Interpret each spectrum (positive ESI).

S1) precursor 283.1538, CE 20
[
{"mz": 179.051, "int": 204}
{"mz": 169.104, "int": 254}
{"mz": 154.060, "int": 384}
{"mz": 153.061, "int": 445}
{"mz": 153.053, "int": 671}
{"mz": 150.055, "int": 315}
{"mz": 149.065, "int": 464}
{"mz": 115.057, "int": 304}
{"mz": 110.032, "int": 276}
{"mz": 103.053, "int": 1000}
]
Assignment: Best ion formula, uncertain: C15H23O5+. Much of the strong signal is not assigned to this ion. It comes off at 0.5 min.

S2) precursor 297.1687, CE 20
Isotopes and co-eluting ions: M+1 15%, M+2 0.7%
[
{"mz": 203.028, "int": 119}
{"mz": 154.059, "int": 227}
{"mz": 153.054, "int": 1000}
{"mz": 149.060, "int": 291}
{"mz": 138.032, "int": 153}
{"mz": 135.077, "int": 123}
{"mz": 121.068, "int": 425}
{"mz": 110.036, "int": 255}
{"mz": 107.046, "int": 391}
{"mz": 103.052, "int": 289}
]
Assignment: Likely formula C16H24O5 ([M+H]+, ion C16H25O5+). A better scan would help confirm this. Estimated probability 0.75. It comes off at 0.7 min.
Peak assignments: 153.054 = C8H9O3+; 149.060 = C9H9O2+

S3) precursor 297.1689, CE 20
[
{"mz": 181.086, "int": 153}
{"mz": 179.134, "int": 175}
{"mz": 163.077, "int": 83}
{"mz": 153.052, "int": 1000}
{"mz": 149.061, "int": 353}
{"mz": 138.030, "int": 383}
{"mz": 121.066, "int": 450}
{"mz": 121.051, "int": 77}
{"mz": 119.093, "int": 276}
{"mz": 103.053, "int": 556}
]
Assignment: Likely formula C16H24O5 ([M+H]+, ion C16H25O5+). A better scan would help confirm this. Estimated probability 0.75. It comes off at 0.6 min.
Peak assignments: 181.086 = C10H13O3+; 163.077 = C10H11O2+; 149.061 = C9H9O2+; 121.066 = C8H9O+; 103.053 = C8H7+

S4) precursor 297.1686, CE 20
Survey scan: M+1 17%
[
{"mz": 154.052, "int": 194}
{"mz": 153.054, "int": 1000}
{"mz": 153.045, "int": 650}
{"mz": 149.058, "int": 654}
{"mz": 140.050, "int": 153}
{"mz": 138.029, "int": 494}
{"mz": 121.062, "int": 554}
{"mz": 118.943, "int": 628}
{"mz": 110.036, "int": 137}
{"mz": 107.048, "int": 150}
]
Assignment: Likely formula C16H24O5 ([M+H]+, ion C16H25O5+). Estimated probability 0.76. It comes off at 0.6 min.
Peak assignments: 153.054 = C8H9O3+; 149.058 = C9H9O2+; 107.048 = C7H7O+

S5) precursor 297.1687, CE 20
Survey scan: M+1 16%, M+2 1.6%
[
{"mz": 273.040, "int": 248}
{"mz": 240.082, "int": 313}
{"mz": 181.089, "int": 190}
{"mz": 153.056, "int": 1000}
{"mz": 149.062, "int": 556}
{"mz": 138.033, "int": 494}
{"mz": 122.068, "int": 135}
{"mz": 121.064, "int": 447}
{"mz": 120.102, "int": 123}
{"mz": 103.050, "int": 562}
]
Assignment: Best ion formula, uncertain: C16H25O5+. A better scan would help confirm this. Much of the strong signal is not assigned to this ion. It comes off at 0.7 min.

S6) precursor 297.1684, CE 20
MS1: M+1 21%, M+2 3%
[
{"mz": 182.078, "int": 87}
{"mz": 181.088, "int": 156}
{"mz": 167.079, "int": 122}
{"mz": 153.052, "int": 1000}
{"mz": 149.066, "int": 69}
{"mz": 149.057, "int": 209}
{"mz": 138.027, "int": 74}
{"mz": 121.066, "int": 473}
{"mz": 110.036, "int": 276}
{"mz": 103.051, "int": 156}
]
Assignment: Best ion formula, uncertain: C16H25O5+. A better scan would help confirm this. Much of the strong signal is not assigned to this ion. It comes off at 0.6 min.

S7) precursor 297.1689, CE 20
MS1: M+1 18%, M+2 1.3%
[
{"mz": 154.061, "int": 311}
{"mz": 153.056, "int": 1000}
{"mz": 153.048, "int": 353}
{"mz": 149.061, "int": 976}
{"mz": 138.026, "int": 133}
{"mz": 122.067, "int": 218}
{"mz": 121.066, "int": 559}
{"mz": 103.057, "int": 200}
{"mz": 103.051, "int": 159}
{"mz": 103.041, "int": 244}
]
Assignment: Likely formula C16H24O5 ([M+H]+, ion C16H25O5+). Estimated probability 0.78. It comes off at 0.6 min.
Peak assignments: 153.056 = C8H9O3+; 149.061 = C9H9O2+; 121.066 = C8H9O+

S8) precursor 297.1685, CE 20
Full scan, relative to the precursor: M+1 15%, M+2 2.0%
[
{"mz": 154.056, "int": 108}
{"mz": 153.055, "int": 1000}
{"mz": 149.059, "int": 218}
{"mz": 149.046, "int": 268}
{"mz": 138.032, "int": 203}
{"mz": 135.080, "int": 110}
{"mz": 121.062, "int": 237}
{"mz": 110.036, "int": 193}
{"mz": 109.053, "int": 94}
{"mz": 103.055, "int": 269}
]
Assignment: Likely formula C16H24O5 ([M+H]+, ion C16H25O5+). A better scan would help confirm this. Estimated probability 0.75. It comes off at 0.6 min.
Peak assignments: 153.055 = C8H9O3+; 149.059 = C9H9O2+; 135.080 = C9H11O+; 103.055 = C8H7+

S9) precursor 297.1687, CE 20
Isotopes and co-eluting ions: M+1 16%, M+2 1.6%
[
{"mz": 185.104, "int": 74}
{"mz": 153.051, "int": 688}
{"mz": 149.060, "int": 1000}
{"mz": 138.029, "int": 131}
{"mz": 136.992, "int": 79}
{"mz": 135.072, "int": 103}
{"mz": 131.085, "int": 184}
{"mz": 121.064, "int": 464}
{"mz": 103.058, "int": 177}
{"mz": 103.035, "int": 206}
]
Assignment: Likely formula C16H24O5 ([M+H]+, ion C16H25O5+). A better scan would help confirm this. Estimated probability 0.75. It comes off at 0.7 min.
Peak assignments: 149.060 = C9H9O2+; 131.085 = C10H11+; 121.064 = C8H9O+

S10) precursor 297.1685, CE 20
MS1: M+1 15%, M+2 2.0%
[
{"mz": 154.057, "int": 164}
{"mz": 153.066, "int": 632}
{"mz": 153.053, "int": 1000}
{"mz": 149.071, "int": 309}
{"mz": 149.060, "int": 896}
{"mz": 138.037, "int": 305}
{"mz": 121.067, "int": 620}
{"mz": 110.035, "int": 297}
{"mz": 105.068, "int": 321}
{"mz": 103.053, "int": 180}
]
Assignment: Likely formula C16H24O5 ([M+H]+, ion C16H25O5+). A better scan would help confirm this. Estimated probability 0.75. It comes off at 0.6 min.
Peak assignments: 153.053 = C8H9O3+; 149.060 = C9H9O2+; 121.067 = C8H9O+; 103.053 = C8H7+

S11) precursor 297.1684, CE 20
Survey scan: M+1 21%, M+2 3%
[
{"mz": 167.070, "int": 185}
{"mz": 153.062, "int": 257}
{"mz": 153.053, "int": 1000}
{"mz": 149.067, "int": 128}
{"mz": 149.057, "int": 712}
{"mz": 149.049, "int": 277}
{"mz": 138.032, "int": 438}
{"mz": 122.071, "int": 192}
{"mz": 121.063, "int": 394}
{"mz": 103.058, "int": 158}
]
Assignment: Likely formula C16H24O5 ([M+H]+, ion C16H25O5+). A better scan would help confirm this. Estimated probability 0.75. It comes off at 0.6 min.
Peak assignments: 167.070 = C9H11O3+; 153.053 = C8H9O3+

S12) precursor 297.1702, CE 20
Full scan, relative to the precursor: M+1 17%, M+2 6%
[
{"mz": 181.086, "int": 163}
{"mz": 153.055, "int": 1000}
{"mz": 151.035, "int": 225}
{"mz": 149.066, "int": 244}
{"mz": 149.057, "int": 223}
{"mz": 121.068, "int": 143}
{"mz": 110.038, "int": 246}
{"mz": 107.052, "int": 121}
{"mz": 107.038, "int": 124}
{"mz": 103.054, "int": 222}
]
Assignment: Likely formula C16H24O5 ([M+H]+, ion C16H25O5+). A better scan would help confirm this. Estimated probability 0.75. It comes off at 0.5 min.
Peak assignments: 181.086 = C10H13O3+; 153.055 = C8H9O3+; 103.054 = C8H7+

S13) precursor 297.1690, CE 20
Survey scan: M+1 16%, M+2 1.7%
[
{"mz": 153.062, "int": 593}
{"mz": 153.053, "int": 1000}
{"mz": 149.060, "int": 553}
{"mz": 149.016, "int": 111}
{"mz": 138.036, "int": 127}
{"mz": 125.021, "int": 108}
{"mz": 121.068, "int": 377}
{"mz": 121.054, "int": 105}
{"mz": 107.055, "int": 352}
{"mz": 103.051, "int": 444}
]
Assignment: Best ion formula, uncertain: C16H25O5+. A better scan would help confirm this. Much of the strong signal is not assigned to this ion. It comes off at 0.7 min.

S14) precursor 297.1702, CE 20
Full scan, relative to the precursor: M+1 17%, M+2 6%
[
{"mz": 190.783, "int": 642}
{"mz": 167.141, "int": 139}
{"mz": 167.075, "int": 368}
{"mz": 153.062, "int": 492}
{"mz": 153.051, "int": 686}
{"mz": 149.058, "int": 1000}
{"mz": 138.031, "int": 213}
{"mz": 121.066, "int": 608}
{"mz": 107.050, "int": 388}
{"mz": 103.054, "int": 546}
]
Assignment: Best ion formula, uncertain: C16H25O5+. A better scan would help confirm this. Much of the strong signal is not assigned to this ion. It comes off at 0.5 min.

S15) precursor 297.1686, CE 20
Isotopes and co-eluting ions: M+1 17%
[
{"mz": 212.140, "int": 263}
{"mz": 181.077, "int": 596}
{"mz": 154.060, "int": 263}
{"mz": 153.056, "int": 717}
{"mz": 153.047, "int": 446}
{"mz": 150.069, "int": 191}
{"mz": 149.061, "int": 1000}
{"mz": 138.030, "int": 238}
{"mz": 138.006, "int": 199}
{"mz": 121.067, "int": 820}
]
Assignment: Likely formula C16H24O5 ([M+H]+, ion C16H25O5+). Much of the strong signal is not assigned to this ion. It comes off at 0.6 min.

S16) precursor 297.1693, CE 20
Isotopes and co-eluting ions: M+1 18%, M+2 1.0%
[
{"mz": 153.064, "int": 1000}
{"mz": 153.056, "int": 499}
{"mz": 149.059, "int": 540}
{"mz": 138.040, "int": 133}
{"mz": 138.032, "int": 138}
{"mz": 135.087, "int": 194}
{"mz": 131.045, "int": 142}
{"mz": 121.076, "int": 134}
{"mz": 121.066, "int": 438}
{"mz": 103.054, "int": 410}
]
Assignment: Likely formula C16H24O5 ([M+H]+, ion C16H25O5+). A better scan would help confirm this. Estimated probability 0.75. It comes off at 0.6 min.
Peak assignments: 153.056 = C8H9O3+; 149.059 = C9H9O2+; 121.066 = C8H9O+; 103.054 = C8H7+

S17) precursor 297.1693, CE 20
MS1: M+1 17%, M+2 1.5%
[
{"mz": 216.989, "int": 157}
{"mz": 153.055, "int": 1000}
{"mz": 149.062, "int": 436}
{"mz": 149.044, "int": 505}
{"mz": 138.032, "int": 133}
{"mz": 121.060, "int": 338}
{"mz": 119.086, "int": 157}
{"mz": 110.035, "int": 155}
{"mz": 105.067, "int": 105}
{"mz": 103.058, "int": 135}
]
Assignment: Likely formula C16H24O5 ([M+H]+, ion C16H25O5+). A better scan would help confirm this. Estimated probability 0.75. It comes off at 0.7 min.
Peak assignments: 153.055 = C8H9O3+; 149.044 = C5H9O5+; 119.086 = C9H11+

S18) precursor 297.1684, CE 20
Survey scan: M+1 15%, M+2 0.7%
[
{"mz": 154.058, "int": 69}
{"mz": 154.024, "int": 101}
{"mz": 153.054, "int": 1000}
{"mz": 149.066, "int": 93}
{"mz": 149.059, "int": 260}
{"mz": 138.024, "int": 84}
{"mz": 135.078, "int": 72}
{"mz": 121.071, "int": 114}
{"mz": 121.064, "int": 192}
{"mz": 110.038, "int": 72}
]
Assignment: Likely formula C16H24O5 ([M+H]+, ion C16H25O5+). A better scan would help confirm this. Estimated probability 0.75. It comes off at 0.6 min.
Peak assignments: 153.054 = C8H9O3+; 149.059 = C9H9O2+; 121.064 = C8H9O+

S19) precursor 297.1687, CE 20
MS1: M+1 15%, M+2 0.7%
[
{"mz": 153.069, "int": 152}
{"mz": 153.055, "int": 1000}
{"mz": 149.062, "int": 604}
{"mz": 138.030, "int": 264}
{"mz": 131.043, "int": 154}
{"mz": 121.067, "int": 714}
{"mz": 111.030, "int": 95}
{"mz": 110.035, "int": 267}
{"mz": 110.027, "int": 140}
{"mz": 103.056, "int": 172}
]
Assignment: Likely formula C16H24O5 ([M+H]+, ion C16H25O5+). A better scan would help confirm this. Estimated probability 0.75. It comes off at 0.7 min.
Peak assignments: 153.069 = C12H9+; 153.055 = C8H9O3+; 111.030 = C2H7O5+; 103.056 = C8H7+

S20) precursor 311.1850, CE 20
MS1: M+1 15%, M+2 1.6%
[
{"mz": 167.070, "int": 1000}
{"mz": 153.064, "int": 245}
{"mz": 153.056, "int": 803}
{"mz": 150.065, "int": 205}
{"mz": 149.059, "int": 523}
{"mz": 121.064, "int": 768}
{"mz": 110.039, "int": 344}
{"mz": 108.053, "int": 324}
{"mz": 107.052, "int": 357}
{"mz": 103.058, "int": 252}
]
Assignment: Best ion formula, uncertain: C17H27O5+. Estimated probability 0.57. It comes off at 0.8 min.
Peak assignments: 167.070 = C9H11O3+; 153.056 = C8H9O3+; 149.059 = C9H9O2+; 121.064 = C8H9O+

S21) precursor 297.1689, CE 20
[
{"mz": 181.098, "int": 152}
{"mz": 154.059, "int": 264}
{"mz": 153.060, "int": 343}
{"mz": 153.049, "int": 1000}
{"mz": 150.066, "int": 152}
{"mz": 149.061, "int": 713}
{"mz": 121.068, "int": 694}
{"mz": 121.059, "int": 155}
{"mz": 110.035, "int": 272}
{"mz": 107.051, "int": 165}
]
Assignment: Best ion formula, uncertain: C16H25O5+. A better scan would help confirm this. Much of the strong signal is not assigned to this ion. It comes off at 0.6 min.

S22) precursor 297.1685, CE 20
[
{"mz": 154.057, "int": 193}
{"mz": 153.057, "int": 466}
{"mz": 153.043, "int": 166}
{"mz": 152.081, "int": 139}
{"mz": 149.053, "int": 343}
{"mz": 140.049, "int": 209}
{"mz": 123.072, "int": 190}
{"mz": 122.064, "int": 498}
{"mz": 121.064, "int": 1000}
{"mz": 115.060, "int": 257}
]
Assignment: Best ion formula, uncertain: C16H25O5+. A better scan would help confirm this. Much of the strong signal is not assigned to this ion. It comes off at 0.7 min.

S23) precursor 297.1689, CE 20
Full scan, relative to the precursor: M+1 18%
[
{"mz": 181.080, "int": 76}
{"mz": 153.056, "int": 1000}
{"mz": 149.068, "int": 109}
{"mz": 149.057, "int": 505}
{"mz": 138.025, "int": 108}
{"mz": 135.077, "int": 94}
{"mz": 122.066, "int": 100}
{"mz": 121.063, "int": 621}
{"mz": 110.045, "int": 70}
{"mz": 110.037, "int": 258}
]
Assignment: Likely formula C16H24O5 ([M+H]+, ion C16H25O5+). A better scan would help confirm this. Estimated probability 0.75. It comes off at 0.6 min.
Peak assignments: 153.056 = C8H9O3+; 121.063 = C8H9O+

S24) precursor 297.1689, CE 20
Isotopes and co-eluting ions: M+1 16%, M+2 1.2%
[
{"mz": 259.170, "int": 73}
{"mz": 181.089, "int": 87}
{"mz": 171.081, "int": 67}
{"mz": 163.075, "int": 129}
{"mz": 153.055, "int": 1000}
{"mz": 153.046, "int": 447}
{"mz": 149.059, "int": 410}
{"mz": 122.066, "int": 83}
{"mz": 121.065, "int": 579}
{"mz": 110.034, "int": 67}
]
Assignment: Likely formula C16H24O5 ([M+H]+, ion C16H25O5+). Estimated probability 0.78. It comes off at 0.6 min.
Peak assignments: 163.075 = C10H11O2+; 153.055 = C8H9O3+; 149.059 = C9H9O2+; 121.065 = C8H9O+

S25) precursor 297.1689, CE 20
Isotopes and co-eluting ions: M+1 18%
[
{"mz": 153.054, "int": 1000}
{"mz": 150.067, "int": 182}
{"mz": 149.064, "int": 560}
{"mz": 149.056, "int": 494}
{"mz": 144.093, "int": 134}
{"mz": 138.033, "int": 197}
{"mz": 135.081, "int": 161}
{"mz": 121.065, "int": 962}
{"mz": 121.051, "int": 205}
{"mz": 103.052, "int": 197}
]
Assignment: Likely formula C16H24O5 ([M+H]+, ion C16H25O5+). A better scan would help confirm this. Estimated probability 0.75. It comes off at 0.6 min.
Peak assignments: 153.054 = C8H9O3+; 135.081 = C9H11O+; 121.065 = C8H9O+; 121.051 = C4H9O4+

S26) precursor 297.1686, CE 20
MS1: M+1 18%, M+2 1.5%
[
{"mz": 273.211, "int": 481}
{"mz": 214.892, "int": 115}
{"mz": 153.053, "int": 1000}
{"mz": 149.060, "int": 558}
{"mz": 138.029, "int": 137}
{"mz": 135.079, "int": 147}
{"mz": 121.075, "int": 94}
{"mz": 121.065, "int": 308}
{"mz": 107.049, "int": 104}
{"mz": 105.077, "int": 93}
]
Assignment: Best ion formula, uncertain: C16H25O5+. A better scan would help confirm this. Much of the strong signal is not assigned to this ion. It comes off at 0.6 min.

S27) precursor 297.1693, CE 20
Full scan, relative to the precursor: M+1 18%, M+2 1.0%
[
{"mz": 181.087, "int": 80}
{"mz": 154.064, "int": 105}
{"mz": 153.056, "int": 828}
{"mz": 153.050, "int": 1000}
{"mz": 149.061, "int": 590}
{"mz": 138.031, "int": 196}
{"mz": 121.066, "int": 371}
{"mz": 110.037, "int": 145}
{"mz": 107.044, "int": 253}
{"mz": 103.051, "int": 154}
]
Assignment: Likely formula C16H24O5 ([M+H]+, ion C16H25O5+). Estimated probability 0.79. It comes off at 0.6 min.
Peak assignments: 181.087 = C10H13O3+; 153.056 = C8H9O3+; 149.061 = C9H9O2+; 121.066 = C8H9O+

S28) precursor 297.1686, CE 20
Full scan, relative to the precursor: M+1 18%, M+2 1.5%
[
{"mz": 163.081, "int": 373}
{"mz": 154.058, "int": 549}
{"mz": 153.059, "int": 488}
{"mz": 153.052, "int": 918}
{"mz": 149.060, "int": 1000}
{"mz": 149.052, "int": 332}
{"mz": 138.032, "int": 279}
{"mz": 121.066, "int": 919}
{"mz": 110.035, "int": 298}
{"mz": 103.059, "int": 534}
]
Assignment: Best ion formula, uncertain: C16H25O5+. Much of the strong signal is not assigned to this ion. It comes off at 0.6 min.

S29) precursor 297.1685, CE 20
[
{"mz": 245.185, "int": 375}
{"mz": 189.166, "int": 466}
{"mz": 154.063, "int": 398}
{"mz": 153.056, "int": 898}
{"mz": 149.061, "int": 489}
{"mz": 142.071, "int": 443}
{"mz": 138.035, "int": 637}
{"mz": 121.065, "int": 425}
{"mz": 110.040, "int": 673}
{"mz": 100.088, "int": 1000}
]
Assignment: Best ion formula, uncertain: C16H25O5+. A better scan would help confirm this. Much of the strong signal is not assigned to this ion. It comes off at 0.7 min.

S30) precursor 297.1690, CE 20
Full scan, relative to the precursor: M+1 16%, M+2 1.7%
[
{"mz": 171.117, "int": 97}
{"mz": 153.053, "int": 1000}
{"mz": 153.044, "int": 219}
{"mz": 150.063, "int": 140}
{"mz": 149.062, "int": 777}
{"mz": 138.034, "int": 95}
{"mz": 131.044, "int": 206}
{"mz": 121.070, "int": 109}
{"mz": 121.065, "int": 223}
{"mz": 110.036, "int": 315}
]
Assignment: Likely formula C16H24O5 ([M+H]+, ion C16H25O5+). Estimated probability 0.77. It comes off at 0.7 min.
Peak assignments: 171.117 = C13H15+; 153.053 = C8H9O3+; 121.065 = C8H9O+

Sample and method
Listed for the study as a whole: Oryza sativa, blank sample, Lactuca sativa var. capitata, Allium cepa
Mass spectrometer: Waters Xevo G2 Q-Tof
This injection: tissue: leaf, stem; organism: Stevia rebaudiana; growth med: soil (promix and vermiculite)
Project: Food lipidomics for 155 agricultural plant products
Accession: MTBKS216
